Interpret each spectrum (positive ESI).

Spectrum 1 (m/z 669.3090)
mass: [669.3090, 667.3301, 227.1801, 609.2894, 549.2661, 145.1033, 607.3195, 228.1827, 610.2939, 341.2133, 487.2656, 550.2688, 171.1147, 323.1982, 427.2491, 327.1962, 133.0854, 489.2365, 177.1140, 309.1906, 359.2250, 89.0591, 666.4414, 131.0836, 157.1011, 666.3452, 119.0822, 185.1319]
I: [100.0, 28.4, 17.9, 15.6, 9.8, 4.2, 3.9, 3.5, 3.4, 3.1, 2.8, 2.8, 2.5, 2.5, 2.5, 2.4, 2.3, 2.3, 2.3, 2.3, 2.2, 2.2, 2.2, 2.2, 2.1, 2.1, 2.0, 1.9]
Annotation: Best ion formula, uncertain: C31H50NaO14+. RT 5.8 min.

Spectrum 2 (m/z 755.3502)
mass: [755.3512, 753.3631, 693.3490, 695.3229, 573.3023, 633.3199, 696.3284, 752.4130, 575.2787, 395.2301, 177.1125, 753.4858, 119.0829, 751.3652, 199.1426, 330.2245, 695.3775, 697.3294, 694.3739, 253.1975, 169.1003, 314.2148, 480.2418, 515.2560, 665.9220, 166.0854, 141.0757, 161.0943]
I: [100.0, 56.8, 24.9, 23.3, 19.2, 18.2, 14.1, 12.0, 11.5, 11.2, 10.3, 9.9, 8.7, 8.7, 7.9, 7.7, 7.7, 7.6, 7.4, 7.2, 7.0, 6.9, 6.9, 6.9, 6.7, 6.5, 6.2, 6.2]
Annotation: Small ions: 169.1003 C13H13+, 141.0757 C5H9N4O+. RT 5.8 min.

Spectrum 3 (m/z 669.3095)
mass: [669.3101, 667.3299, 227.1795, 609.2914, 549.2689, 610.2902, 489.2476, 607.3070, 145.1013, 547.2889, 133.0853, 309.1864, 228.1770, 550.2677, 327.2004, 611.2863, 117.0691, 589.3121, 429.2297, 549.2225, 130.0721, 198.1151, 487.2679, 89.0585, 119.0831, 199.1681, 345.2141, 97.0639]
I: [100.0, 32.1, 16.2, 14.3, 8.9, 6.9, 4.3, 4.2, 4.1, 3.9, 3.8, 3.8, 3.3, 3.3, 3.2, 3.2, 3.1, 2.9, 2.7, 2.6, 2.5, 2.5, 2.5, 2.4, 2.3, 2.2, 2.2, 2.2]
ion: ["C31H50NaO14+ precursor", null, "C17H23+", "C31H45O12+", null, null, "C25H38NaO8+", "C30H48NaO11+", "C11H13+", null, null, null, null, null, "C14H31O8+", null, "C9H9+", null, "C18H37O11+", null, null, null, null, "C4H9O2+", null, "C12H23O2+", null, "C6H9O+"]
Annotation: Best ion formula, uncertain: C31H50NaO14+. Estimated probability 0.71. RT 5.8 min.

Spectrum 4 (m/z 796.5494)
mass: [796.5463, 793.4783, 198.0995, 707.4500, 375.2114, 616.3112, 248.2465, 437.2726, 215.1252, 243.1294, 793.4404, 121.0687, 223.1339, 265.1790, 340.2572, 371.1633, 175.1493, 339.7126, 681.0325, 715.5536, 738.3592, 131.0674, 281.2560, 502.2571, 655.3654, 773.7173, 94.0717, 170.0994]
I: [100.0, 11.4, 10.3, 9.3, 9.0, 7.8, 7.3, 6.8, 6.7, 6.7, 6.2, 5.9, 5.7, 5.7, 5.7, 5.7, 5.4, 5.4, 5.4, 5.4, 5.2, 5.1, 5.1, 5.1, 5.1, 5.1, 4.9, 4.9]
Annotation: Best ion formula, uncertain: C42H80NNaO9P+. Another ion of the same compound would help confirm this. RT 5.9 min.

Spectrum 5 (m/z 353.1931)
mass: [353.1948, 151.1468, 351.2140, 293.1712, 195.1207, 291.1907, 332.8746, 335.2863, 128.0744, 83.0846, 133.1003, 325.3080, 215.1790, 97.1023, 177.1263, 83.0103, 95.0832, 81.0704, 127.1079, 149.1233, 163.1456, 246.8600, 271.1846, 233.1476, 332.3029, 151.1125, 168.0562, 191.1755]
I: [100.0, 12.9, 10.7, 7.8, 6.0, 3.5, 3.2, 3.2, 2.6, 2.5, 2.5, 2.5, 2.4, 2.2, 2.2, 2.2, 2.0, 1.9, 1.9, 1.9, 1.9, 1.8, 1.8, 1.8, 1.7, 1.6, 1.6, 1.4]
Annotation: Best ion formula, uncertain: C17H30NaO6+. RT 5.8 min.

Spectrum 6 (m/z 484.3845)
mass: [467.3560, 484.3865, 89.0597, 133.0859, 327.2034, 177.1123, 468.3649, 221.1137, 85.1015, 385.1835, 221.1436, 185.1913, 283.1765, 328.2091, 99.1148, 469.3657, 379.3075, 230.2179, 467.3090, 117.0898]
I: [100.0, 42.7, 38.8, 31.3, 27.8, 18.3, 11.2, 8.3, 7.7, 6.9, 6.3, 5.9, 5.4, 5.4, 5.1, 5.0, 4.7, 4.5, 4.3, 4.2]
ion: ["C24H51O8+", "C24H54NO8+ precursor", "C4H9O2+", null, null, null, null, null, "C6H13+", null, null, null, null, null, null, null, null, null, null, "C6H13O2+"]
Annotation: Best ion formula, uncertain: C24H54NO8+. A better scan would help confirm this. Estimated probability 0.68. RT 5.9 min.
Chance of each structure for C24H50O8 [M+NH4]+: CCCCCCCCCCOCCOCCOCCOCCOCCOCCOCCO 0.24 | not listed 0.76

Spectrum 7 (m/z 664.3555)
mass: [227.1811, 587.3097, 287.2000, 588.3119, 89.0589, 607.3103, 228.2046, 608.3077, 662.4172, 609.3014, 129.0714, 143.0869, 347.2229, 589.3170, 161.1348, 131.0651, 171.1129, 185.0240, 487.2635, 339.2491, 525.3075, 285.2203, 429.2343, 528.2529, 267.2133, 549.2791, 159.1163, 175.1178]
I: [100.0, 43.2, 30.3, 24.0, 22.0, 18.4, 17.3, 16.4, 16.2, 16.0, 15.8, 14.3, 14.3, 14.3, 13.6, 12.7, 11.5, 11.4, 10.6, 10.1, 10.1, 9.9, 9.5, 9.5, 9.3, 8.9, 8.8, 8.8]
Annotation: Best ion formula, uncertain: C31H54NO14+. Another ion of the same compound would help confirm this. RT 5.8 min.

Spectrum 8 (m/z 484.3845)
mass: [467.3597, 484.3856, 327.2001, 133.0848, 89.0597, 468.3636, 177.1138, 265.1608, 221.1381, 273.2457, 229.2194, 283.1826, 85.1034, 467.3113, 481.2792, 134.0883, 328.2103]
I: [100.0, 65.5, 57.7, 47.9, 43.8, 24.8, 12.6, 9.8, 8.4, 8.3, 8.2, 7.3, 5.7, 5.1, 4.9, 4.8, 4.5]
ion: ["C24H51O8+", "C24H54NO8+ precursor", "C14H31O8+", null, "C4H9O2+", null, null, null, "C10H21O5+", null, null, null, null, null, null, null, null]
Annotation: [M+NH4]+ of C24H50O8; a weak lead is CCCCCCCCCCOCCOCCOCCOCCOCCOCCOCCO or something close to it. Likely class: Organooxygen compounds. Estimated probability 0.56. RT 5.9 min.
Chance of each structure for C24H50O8 [M+NH4]+: CCCCCCCCCCOCCOCCOCCOCCOCCOCCOCCO 0.56 | CC(C)CCCCCCCOCCOCCOCCOCCOCCOCCOCCO 0.06 | not listed 0.38

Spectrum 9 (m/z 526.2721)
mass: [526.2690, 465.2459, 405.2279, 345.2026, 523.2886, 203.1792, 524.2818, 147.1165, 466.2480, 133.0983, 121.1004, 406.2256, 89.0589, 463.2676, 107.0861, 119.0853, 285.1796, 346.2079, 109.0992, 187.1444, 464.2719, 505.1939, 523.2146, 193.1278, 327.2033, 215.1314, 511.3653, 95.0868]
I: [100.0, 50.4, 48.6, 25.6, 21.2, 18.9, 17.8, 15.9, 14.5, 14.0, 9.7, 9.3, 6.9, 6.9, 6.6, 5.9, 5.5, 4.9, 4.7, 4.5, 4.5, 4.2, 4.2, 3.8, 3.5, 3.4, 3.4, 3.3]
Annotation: Small ions: 147.1165 C11H15+, 121.1004 C9H13+, 119.0853 C9H11+, 107.0861 C8H11+, 89.0589 C4H9O2+. RT 5.9 min.

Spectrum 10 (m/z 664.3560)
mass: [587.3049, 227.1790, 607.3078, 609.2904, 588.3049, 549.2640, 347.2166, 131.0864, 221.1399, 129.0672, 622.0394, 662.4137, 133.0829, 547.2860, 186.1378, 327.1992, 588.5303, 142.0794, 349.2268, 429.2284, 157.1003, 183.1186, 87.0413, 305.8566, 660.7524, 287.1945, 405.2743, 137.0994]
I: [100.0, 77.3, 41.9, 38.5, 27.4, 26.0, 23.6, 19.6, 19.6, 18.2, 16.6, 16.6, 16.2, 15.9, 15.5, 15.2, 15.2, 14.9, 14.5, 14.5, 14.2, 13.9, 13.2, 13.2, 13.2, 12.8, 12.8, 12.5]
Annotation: Best ion formula, uncertain: C31H54NO14+. Another ion of the same compound would help confirm this. RT 5.8 min.

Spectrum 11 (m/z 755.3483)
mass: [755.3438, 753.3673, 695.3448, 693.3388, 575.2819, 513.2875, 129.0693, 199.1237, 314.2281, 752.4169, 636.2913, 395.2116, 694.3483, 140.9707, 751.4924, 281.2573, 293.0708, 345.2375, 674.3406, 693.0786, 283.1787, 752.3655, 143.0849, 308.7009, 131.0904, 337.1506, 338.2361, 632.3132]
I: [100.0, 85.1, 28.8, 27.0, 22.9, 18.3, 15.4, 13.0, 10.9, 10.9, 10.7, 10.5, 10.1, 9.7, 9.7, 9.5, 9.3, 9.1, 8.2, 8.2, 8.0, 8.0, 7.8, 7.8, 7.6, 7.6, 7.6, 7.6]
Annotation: Best ion formula, uncertain: C35H56NaO16+. Another ion of the same compound would help confirm this. RT 5.8 min.

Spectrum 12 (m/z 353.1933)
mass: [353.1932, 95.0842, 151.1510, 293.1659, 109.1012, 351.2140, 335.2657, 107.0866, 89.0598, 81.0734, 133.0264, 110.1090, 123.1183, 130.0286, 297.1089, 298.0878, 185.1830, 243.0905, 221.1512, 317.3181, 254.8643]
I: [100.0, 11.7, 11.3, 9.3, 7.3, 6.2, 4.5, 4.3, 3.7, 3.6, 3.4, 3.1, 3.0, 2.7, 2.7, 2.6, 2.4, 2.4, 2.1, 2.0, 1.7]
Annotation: Best ion formula, uncertain: C17H30NaO6+. A better scan would help confirm this. RT 5.8 min.

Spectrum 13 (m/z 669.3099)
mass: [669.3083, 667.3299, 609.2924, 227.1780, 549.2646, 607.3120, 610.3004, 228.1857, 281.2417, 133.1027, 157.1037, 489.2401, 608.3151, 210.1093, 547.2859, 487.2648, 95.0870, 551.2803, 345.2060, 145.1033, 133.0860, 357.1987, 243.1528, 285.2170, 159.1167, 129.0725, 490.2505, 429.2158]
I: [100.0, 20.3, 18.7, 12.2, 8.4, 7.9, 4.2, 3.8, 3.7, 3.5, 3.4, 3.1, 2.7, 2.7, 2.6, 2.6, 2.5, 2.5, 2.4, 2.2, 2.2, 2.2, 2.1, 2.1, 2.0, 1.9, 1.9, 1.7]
ion: ["C31H50NaO14+ precursor", null, "C31H45O12+", "C17H23+", "C27H42NaO10+", null, "C31H46O12+•", null, null, null, null, null, null, null, null, null, null, null, "C21H29O4+", null, null, null, null, "C18H30NaO+", "C12H15+", null, null, null]
Annotation: Best ion formula, uncertain: C31H50NaO14+. Estimated probability 0.71. RT 5.8 min.

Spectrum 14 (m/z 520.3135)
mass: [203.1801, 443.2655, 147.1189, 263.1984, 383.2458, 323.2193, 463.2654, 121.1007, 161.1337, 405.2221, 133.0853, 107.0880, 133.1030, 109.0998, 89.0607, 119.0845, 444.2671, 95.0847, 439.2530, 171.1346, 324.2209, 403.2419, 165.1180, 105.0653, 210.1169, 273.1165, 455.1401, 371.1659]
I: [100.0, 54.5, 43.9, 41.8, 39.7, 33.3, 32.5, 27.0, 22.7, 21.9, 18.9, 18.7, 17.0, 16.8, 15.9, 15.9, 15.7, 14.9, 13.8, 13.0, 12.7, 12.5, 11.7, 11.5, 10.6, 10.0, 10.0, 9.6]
ion: ["C15H23+", "C23H39O8+", null, "C17H27O2+", "C24H33NO3+•", "C19H31O4+", null, "C9H13+", null, null, null, null, null, null, null, "C9H11+", null, "C7H11+", "C20H39O10+", null, null, null, null, null, null, "C9H21O9+", null, null]
Annotation: Best ion formula, uncertain: C25H46NO10+. A better scan would help confirm this. Estimated probability 0.80. RT 5.9 min.

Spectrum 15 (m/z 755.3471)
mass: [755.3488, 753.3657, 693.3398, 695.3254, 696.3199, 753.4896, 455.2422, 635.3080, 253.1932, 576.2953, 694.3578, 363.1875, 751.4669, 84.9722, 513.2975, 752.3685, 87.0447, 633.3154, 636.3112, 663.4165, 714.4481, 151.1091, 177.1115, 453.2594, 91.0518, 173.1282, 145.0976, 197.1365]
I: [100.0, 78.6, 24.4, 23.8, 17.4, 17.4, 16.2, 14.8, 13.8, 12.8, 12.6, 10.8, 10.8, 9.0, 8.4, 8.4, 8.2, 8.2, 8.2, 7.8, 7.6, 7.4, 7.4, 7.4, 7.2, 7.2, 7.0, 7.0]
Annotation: Best ion formula, uncertain: C35H56NaO16+. Another ion of the same compound would help confirm this. RT 5.8 min.

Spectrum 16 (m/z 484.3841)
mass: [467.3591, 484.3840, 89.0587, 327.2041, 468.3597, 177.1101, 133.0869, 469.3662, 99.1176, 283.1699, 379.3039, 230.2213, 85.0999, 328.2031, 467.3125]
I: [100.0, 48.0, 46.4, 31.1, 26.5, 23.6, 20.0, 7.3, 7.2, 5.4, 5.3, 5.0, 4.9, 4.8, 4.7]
ion: ["C24H51O8+", "C24H54NO8+ precursor", "C4H9O2+", null, null, null, null, null, "C7H15+", null, "C20H43O6+", null, null, null, null]
Annotation: Best ion formula, uncertain: C24H54NO8+. A better scan would help confirm this. Estimated probability 0.70. RT 5.9 min.
Chance of each structure for C24H50O8 [M+NH4]+: CCCCCCCCCCOCCOCCOCCOCCOCCOCCOCCO 0.24 | not listed 0.76

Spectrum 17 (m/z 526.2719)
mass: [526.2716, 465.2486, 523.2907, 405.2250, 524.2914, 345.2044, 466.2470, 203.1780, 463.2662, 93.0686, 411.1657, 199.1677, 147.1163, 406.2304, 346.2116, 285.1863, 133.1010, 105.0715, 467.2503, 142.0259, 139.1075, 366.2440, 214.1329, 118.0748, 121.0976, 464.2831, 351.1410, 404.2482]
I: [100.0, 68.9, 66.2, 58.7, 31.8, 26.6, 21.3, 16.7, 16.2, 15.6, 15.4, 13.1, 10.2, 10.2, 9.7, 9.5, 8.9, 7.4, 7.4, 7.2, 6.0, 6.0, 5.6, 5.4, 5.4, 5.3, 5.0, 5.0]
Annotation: Small ions: 147.1163 C11H15+. RT 5.9 min.

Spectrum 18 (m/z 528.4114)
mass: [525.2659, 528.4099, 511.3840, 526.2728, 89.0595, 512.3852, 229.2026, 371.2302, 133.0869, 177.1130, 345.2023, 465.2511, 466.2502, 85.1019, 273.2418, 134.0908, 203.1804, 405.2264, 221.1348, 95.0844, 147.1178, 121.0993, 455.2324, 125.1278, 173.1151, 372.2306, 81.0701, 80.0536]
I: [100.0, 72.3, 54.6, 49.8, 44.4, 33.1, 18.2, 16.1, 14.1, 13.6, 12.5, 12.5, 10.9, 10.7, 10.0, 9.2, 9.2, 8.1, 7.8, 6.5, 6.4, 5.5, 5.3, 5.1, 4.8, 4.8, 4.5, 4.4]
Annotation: Ion C26H58NO9+, likely [M+NH4]+ of C26H54O9; structure open. RT 6.0 min.

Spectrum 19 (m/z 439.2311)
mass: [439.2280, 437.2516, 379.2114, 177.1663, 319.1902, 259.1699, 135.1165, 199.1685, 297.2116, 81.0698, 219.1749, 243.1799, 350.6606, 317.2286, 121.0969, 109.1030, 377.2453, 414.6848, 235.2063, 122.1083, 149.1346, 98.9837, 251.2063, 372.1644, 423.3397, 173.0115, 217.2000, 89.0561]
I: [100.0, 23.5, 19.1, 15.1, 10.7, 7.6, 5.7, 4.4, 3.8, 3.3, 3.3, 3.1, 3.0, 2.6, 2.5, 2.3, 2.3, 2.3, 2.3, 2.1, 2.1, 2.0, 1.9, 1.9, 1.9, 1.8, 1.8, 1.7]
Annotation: Best ion formula, uncertain: C21H36NaO8+. A better scan would help confirm this. RT 5.8 min.

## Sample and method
Source: Homo sapiens
MS platform: maXis
Preparation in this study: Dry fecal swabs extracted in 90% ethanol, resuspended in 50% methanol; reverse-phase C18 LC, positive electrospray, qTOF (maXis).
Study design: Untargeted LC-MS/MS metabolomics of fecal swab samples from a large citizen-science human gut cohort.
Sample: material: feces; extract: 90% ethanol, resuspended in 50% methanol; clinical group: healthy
Project: AmericanGut3K dataset
Tags: Fecal
Accession: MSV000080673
